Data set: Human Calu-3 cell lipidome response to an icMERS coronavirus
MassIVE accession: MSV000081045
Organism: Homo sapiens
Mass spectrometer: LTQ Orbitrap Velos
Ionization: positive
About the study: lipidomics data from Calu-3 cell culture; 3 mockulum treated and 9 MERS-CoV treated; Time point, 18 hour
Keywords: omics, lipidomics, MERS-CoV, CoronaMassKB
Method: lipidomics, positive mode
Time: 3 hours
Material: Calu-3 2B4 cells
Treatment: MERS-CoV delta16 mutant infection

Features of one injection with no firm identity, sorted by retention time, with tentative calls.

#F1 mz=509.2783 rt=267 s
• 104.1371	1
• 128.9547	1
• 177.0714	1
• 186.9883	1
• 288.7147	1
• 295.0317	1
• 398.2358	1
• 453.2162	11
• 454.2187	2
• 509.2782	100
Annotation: Likely formula C29H43O4P ([M+Na]+, ion C29H43NaO4P+). Likely class: Organic phosphoric acids and derivatives. This ion alone may not settle the call. Confidence 0.88.
Assigned peaks: 453.2162: C25H35NaO4P+ loss of C4H8 | 509.2782: C29H43NaO4P+ precursor

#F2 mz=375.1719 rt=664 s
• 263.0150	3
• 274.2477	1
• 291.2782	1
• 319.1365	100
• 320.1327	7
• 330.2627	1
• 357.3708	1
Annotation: Tentative formulas, best first: C20H27N2O3S+ (67% of fragment height). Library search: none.

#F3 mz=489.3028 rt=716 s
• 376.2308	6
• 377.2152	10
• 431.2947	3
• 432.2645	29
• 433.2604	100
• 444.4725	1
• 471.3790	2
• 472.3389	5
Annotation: Best ion formula, uncertain: C29H44O4P+. The selected precursor is its M+2 isotope peak.

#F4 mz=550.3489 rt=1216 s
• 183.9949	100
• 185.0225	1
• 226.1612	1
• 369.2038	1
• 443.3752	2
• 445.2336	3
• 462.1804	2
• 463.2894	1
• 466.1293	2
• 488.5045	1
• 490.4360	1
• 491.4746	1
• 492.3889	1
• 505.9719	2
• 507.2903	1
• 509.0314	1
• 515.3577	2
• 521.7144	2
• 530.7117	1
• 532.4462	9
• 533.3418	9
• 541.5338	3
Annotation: Best ion formula, uncertain: C27H53NO8P+. Confidence 0.79.

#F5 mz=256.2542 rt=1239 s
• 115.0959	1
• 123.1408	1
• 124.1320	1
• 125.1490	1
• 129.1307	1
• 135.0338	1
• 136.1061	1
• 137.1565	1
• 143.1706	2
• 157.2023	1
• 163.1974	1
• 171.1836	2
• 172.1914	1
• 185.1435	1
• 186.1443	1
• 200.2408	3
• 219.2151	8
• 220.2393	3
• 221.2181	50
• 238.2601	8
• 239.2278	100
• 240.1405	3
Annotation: Mass differences fit NH3 to 239.2278, H2O + NH3 to 221.2181. No formula scored well. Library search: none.

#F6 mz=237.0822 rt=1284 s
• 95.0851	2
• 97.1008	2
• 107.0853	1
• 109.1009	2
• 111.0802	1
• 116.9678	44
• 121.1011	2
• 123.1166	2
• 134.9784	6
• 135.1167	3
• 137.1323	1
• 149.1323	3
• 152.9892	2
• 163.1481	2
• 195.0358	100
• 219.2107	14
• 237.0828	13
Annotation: Probably not a sample metabolite as such: calcium adduct ion, CaC8H21O3S+. Confidence 0.93.

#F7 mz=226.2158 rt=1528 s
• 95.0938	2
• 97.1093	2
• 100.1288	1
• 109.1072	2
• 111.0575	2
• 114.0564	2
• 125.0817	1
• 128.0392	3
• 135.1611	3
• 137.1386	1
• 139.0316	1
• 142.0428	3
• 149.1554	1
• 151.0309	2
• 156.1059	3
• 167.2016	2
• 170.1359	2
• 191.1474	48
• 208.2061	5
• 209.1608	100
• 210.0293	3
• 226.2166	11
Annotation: The ion is C14H28NO+. A better scan would help confirm this. Much of the strong signal is not assigned to this ion.

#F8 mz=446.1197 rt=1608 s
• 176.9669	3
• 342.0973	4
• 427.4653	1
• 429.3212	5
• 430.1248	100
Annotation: Tentative formulas, best first: C23H21NNaO7+ (79% of fragment height); C18H25NO10P+ (79% of fragment height); C21H24N3O4S2+ (79% of fragment height). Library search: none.

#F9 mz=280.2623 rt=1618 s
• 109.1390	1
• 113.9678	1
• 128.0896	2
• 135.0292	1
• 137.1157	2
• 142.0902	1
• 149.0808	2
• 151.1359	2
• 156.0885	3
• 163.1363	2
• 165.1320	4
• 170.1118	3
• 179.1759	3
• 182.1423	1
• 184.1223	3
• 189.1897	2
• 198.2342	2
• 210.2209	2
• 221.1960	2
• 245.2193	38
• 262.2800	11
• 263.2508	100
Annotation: Best ion formula, uncertain: C18H34NO+. A better scan would help confirm this. Much of the strong signal is not assigned to this ion.

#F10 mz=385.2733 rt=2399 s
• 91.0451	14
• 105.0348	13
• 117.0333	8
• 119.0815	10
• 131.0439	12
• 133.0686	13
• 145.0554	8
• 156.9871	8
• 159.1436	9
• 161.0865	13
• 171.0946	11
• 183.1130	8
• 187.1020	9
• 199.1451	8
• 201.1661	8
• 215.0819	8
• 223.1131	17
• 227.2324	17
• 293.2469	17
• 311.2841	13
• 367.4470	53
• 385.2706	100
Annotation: Low-mass fragments fit 119.0815 C4H11N2O2+. No formula scored well. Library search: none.

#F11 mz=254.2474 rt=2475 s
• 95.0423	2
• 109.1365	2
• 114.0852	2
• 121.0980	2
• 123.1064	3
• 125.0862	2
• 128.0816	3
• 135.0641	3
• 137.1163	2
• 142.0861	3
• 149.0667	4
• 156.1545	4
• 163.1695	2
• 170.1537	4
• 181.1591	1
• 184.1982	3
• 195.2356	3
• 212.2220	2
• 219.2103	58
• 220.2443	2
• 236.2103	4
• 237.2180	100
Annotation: The ion is C16H32NO+. A better scan would help confirm this.

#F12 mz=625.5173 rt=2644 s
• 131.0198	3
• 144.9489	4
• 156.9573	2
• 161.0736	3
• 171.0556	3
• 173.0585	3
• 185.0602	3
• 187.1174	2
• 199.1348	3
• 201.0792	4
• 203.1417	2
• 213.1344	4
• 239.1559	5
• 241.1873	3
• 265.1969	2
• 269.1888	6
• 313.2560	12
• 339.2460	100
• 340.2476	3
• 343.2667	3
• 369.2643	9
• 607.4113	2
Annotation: The ion is C41H69O4+. A better scan would help confirm this. Much of the strong signal is not assigned to this ion.

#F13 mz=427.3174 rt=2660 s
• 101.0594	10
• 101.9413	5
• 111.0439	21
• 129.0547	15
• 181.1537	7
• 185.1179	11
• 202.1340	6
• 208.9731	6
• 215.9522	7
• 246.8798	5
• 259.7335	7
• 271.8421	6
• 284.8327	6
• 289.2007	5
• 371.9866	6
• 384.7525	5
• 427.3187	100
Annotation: Low-mass fragments fit 129.0547 C6H9O3+, 111.0439 C6H7O2+, 101.0594 C5H9O2+. No formula scored well. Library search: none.

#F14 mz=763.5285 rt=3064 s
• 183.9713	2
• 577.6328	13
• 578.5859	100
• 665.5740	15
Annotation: Tentatively the lipid PS 34:1 (C40H76NO10P, [M+H]+). The selected precursor is its M+1 isotope peak. Confidence 0.61.

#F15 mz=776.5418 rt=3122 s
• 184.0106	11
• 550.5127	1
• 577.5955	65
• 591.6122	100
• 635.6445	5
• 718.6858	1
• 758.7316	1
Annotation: The ion is C41H79NO10P+. A better scan would help confirm this.

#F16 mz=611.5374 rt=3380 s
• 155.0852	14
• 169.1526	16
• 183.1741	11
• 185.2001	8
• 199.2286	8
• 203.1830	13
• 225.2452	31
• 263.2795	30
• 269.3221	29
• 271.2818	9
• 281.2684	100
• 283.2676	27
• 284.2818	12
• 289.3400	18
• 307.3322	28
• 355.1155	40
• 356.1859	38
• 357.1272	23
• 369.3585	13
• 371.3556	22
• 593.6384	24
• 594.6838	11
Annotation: Low-mass fragments fit 155.0852 C12H11+. No formula scored well. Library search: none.

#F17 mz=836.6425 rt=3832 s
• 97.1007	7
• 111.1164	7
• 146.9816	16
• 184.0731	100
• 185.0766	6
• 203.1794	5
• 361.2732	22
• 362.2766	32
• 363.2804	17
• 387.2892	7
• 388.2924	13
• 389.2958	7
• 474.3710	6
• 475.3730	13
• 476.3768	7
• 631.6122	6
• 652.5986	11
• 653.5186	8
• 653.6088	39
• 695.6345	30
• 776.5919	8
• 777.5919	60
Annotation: Low-mass fragments fit 111.1164 C8H15+, 97.1007 C7H13+. No formula scored well. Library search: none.

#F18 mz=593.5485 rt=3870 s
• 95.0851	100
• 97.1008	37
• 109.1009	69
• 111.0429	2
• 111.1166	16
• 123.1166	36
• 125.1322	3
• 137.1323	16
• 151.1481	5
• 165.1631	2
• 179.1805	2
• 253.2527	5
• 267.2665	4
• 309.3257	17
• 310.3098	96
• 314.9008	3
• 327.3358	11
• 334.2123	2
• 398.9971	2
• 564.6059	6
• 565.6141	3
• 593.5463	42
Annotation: Best ion formula, uncertain: C38H73O4+.
Assigned peaks: 95.0851: C7H11+ | 97.1008: C7H13+ | 109.1009: C8H13+ | 111.1166: C8H15+ | 123.1166: C9H15+ | 137.1323: C10H17+ | 151.1481: C11H19+ | 253.2527: C17H33O+ | 593.5463: C38H73O4+ precursor

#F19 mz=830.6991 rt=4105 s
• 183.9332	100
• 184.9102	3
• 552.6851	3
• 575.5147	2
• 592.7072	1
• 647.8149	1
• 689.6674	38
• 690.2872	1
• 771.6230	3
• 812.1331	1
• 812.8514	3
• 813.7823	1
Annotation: Best ion formula, uncertain: C48H97NO7P+. A better scan would help confirm this. Much of the strong signal is not assigned to this ion.

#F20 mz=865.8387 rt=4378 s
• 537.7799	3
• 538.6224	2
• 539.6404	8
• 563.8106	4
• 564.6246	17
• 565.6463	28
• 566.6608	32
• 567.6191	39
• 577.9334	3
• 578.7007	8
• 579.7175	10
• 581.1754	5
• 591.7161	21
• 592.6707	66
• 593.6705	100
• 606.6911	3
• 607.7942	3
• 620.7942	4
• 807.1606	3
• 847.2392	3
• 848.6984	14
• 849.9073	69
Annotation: Best ion formula, uncertain: C55H110NO5+. The selected precursor is its M+1 isotope peak.

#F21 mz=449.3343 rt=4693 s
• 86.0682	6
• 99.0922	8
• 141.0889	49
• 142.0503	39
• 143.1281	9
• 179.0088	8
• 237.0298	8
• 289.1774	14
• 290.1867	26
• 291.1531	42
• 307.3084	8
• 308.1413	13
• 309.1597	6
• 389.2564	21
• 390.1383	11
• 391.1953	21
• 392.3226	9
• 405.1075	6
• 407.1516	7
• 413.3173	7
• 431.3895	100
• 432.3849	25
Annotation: Low-mass fragments fit 142.0503 C6H8NO3+, 99.0922 C5H11N2+. No formula scored well. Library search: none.

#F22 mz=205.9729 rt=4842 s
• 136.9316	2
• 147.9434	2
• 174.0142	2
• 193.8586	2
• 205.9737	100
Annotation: Reads as inorganic or metal-containing ion. Confidence 0.65.

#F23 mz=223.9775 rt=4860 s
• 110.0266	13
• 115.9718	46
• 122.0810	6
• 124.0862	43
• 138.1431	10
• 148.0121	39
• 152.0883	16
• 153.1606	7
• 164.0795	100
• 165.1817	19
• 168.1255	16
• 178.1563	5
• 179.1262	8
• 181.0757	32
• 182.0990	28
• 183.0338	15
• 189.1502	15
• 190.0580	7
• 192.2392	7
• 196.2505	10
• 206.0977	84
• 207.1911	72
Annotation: No formula scored well. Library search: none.

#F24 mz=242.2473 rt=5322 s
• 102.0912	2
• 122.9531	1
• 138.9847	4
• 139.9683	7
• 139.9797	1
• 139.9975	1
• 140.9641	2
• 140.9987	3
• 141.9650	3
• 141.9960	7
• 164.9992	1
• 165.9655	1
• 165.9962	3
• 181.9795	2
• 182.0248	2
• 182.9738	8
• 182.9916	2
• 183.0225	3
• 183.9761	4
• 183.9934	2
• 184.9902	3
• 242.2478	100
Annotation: Low-mass fragments fit 102.0912 C5H12NO+. No formula scored well. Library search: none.
